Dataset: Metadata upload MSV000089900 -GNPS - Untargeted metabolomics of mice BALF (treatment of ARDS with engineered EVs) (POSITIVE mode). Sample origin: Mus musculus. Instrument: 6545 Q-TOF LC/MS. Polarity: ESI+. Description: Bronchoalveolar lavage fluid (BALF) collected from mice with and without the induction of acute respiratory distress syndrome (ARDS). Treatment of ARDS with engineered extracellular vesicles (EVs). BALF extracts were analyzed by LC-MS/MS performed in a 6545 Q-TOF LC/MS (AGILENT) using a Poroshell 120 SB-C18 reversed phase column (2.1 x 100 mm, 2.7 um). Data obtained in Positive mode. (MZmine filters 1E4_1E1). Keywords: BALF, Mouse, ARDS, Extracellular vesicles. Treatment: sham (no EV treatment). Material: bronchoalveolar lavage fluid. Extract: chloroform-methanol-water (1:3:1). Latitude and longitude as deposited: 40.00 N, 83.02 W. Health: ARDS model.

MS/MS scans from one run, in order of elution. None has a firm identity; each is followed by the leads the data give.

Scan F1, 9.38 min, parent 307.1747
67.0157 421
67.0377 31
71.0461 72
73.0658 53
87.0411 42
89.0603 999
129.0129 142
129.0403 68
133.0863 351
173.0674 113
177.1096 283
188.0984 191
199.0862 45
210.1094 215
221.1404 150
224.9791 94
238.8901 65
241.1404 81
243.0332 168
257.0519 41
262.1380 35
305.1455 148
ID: Not annotated.

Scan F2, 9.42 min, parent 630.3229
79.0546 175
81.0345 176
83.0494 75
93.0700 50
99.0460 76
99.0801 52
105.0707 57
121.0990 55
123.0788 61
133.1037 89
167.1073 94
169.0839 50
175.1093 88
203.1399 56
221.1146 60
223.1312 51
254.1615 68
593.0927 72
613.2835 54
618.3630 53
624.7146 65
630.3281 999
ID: Not annotated.

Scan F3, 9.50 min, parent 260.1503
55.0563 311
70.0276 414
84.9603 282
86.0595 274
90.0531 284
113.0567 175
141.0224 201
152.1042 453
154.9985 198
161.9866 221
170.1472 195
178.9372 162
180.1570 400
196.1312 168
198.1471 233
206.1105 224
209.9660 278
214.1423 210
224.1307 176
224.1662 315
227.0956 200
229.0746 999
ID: No annotation.

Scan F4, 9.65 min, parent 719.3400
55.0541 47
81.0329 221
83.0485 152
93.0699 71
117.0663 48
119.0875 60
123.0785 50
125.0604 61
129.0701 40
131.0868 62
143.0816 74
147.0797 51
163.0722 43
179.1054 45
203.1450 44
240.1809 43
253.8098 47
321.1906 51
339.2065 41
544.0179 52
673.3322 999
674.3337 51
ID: Neutral losses: CH2O2 to 673.3322.

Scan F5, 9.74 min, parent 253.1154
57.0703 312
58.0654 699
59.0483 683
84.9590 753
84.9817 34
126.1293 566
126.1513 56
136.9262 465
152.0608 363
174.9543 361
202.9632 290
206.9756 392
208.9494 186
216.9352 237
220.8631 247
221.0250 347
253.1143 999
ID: No annotation.

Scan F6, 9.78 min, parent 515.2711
73.0288 999 C3H5O2+
83.0475 65
89.0605 179 C4H9O2+
105.0694 49 C8H9+
117.0504 62
128.0711 36
133.0872 248 C6H13O3+
153.0912 37
173.0950 34
175.1459 40
177.0866 73
185.1286 65
205.1060 70
231.1399 44 C15H19O2+
231.1561 61
235.1502 33
321.1317 74
368.9181 53
371.1804 59
371.2003 62
440.2905 35
479.2903 39
ID: Ion formula probably C22H43O13+. A better scan would help confirm this. Confidence 0.71.
Chance of each structure for C22H42O13 [M+H]+: 0.27 O=C(O)CCOCCOCCOCCOCCOCCOCCOCCOCCOCCC(=O)O; 0.06 COC(=O)COCCOCCOCCOCCOCCOCCOCCOCCOCC(=O)OC; 0.04 COC(=O)COCCOCCOCCOCCOCCOCCOCCOCCOCCC(=O)O; 0.63 none of these

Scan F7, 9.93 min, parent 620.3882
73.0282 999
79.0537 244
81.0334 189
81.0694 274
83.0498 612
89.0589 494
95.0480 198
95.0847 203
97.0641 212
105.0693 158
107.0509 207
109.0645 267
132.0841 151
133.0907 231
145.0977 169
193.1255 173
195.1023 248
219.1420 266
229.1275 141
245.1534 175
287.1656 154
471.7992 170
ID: Unknown.

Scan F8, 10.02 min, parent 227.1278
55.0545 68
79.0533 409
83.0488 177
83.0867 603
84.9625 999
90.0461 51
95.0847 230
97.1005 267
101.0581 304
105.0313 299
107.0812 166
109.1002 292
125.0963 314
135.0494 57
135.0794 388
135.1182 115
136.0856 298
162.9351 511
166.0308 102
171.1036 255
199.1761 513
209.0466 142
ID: Neutral losses: C5H8O4 to 95.0847.

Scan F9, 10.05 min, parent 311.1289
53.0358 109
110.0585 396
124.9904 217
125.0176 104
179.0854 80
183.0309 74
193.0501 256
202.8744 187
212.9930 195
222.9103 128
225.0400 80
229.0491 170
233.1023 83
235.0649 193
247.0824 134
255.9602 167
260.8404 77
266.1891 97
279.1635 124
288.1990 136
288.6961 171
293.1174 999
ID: Ion formula probably C19H19O4+.

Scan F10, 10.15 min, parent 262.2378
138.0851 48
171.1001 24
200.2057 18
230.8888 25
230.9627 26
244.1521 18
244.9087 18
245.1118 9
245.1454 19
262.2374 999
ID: Ion formula probably C14H32NO3+. A better scan would help confirm this.

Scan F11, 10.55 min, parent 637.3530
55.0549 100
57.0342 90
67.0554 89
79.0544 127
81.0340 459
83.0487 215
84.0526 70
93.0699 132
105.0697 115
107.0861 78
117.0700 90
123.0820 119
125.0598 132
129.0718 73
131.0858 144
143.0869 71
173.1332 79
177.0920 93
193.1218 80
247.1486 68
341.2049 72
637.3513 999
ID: Not annotated.

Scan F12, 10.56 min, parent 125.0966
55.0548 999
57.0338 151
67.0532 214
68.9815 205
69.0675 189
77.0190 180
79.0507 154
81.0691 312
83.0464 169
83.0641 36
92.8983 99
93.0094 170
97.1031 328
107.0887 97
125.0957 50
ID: The ion is C8H13O+. A better scan would help confirm this.

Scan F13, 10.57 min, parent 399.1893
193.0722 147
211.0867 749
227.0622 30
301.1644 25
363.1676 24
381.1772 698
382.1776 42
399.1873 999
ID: Neutral losses: H2O to 381.1772. Formula candidates: C17H27N4O7+ (86% of fragment height). The first would be C17H26N4O7 as [M+H]+. Under C17H27N4O7+: fragments: 381.1772 C17H25N4O6+, 227.0622 C4H11N4O7+, 211.0867 C13H11N2O+.

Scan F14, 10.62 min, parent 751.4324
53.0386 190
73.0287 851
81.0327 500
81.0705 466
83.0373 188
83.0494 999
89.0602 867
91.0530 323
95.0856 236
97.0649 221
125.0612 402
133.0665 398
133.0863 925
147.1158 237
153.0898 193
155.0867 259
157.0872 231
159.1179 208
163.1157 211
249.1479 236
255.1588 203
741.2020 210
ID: No confident match or formula.

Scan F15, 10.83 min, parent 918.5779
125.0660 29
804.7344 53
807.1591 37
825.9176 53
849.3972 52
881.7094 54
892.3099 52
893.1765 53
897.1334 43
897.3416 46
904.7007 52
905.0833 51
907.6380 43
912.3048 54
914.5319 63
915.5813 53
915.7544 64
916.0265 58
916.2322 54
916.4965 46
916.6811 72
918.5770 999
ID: Ion formula probably C40H86NO21+. What was isolated is the M+2 isotope of that ion.

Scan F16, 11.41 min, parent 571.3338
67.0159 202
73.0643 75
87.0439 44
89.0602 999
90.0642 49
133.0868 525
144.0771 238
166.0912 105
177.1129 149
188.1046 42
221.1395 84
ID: Unassigned.

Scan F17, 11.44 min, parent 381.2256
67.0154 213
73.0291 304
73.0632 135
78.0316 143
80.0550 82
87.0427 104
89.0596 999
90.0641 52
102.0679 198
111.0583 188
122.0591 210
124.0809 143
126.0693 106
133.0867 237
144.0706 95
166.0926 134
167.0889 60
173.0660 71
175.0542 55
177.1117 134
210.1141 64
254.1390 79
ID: Not annotated.

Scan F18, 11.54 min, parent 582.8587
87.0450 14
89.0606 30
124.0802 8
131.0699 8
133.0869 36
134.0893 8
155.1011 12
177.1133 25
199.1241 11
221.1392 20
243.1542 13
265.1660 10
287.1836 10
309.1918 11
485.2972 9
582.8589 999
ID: Unassigned.

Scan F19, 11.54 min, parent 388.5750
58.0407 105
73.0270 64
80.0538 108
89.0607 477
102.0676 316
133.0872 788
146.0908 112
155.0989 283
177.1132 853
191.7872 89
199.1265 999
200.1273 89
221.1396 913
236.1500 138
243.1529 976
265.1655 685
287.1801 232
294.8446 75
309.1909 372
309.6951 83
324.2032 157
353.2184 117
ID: No confident match or formula.

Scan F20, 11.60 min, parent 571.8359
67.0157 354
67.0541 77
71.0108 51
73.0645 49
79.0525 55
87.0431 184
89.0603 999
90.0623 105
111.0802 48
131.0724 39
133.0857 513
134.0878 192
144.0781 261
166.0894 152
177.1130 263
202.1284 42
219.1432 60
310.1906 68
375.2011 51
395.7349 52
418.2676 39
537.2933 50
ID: No confident match or formula.

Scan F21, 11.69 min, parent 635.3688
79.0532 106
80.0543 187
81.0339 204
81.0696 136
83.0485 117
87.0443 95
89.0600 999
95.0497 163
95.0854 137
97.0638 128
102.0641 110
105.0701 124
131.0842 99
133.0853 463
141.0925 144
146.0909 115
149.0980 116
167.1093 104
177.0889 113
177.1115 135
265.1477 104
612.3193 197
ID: No confident match or formula.

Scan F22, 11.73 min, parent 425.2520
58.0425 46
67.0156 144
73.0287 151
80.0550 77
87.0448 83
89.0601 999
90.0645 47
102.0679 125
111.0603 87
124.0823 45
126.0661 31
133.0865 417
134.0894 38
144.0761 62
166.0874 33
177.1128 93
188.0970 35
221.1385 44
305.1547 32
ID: Unassigned.
